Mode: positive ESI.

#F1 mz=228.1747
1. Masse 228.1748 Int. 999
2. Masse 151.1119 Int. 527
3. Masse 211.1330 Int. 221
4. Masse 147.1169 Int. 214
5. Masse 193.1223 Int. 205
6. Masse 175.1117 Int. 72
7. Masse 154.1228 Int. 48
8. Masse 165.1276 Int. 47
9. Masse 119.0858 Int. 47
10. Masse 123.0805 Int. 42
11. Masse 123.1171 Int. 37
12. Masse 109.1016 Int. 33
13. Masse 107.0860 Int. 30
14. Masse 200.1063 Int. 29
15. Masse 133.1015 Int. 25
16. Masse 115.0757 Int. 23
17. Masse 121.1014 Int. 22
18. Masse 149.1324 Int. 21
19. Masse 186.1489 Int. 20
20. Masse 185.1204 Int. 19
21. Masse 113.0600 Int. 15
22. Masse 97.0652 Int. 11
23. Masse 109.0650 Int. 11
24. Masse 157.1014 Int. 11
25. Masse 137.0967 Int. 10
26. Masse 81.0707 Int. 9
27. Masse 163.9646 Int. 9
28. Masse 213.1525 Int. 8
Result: Ion formula probably C16H22N+. This spectrum alone may not be enough to confirm it. It comes off at 7.0 min.

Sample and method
Source given for the study: environmental samples
Mass spectrometer: Q Exactive
Study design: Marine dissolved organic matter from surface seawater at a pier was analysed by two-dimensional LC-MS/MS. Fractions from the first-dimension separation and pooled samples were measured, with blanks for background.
Material: seawater dissolved organic matter
Method: acidic mobile phase
Setting: surface seawater, pier
Project: 2D-DOM I
Tags: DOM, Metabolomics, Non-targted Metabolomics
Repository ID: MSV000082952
